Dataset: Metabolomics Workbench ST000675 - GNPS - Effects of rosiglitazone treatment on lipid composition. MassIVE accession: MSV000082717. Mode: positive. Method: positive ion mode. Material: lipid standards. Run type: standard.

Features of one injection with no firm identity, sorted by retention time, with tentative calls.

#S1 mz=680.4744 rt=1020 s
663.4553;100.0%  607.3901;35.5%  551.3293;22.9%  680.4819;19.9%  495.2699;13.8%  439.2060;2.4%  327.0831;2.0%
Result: Likely Tris(2,4-di-tert-butylphenyl)phosphate, CC(C)(C)c1ccc(OP(=O)(Oc2ccc(C(C)(C)C)cc2C(C)(C)C)Oc2ccc(C(C)(C)C)cc2C(C)(C)C)c(C(C)(C)C)c1 (C42H63O4P, [M+NH4]+). Class: Organic phosphoric acids and derivatives.
Annotated peaks: 495.2699: C30H40O4P+; 551.3293: C34H48O4P+; 607.3901: C38H56O4P+ loss of C4H11N; 663.4553: C42H64O4P+ loss of NH3; 680.4819: C42H67NO4P+ (precursor)
Structure candidates for C42H63O4P [M+NH4]+, most likely first: 0.73 Tris(2,4-di-tert-butylphenyl)phosphate, CC(C)(C)c1ccc(OP(=O)(Oc2ccc(C(C)(C)C)cc2C(C)(C)C)Oc2ccc(C(C)(C)C)cc2C(C)(C)C)c(C(C)(C)C)c1; 0.04 tris(3,5-ditert-butylphenyl) phosphate, CC(C)(C)c1cc(OP(=O)(Oc2cc(C(C)(C)C)cc(C(C)(C)C)c2)Oc2cc(C(C)(C)C)cc(C(C)(C)C)c2)cc(C(C)(C)C)c1; 0.23 other

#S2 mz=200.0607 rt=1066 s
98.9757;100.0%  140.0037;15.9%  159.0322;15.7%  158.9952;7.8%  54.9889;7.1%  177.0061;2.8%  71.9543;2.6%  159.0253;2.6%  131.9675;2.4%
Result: Likely calcium adduct ion: CaC7H14NO3+.

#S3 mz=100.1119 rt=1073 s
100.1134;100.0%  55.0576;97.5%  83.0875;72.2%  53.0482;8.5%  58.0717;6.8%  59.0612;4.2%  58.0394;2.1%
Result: Ion formula C6H14N+; adduct and structure open.

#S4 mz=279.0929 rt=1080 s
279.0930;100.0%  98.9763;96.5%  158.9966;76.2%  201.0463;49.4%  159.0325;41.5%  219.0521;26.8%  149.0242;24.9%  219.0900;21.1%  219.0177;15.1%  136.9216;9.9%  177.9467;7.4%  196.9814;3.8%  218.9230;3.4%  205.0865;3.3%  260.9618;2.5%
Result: Likely metal adduct ion.

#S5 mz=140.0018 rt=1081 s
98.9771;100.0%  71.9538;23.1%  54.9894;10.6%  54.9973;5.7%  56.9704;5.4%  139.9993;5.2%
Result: Likely inorganic or metal-containing ion.

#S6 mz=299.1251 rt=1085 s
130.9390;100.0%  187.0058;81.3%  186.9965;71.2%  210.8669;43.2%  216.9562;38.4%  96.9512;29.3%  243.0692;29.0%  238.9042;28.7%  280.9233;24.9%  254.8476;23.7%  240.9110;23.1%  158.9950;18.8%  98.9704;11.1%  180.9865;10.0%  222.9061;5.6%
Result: Best ion formula, uncertain: C12H28O2PS2+. A better scan would help confirm this. Much of the strong signal is not assigned to this ion.

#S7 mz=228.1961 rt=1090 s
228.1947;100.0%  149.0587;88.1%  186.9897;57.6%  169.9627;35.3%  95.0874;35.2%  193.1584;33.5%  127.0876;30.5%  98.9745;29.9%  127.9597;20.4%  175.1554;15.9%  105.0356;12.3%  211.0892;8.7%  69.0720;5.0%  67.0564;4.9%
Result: Best ion formula, uncertain: C13H26NO2+. A better scan would help confirm this.

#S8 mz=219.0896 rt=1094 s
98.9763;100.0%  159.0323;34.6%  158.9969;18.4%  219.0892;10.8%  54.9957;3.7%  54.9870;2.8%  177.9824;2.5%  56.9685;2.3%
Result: Likely metal adduct ion.

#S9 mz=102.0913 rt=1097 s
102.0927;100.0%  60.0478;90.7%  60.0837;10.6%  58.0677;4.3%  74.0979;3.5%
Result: Best ion formula, uncertain: C5H12NO+.

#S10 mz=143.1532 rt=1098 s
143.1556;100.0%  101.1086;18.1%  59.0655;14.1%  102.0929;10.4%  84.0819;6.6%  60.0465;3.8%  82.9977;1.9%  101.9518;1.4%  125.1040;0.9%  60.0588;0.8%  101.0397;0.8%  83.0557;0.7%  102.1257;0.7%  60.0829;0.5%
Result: C8H19N2+; most likely C8H18N2 as [M+H]+. No structure assigned.

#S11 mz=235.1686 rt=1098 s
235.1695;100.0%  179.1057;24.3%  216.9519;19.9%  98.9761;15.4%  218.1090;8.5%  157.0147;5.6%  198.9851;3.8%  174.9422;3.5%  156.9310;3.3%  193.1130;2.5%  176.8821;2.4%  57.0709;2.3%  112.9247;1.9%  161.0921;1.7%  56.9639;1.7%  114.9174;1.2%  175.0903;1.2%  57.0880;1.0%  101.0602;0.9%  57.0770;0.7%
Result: Likely 3,5-Ditert-butyl-4-hydroxybenzaldehyde, CC(C)(C)c1cc(C=O)cc(C(C)(C)C)c1O (C15H22O2, [M+H]+).

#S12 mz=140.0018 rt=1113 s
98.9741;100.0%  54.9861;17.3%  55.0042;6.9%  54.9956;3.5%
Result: Likely inorganic or metal-containing ion. A better scan would help confirm this.

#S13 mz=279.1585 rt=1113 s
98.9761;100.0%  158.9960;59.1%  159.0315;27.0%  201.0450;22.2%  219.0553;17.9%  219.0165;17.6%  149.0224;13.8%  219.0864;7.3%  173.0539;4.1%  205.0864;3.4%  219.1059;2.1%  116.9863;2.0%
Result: Likely calcium adduct ion: CaC10H27N2O4+.

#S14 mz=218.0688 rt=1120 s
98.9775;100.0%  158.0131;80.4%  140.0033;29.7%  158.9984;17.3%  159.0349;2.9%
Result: Likely calcium adduct ion: CaC5H17NO4Na+.

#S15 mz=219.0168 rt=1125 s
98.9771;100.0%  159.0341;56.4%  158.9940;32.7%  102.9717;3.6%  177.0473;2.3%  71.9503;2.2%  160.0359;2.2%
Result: Likely calcium adduct ion: CaC4H9N3O5+.

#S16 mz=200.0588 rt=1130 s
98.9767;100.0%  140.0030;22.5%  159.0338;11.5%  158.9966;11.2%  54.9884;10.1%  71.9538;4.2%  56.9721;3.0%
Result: Likely calcium adduct ion: CaC7H14NO3+.

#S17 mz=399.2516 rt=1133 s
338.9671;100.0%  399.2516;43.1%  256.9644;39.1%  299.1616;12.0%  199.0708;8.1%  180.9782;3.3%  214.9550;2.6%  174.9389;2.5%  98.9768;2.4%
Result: Best ion formula, uncertain: C18H40O7P+. Much of the strong signal is not assigned to this ion.
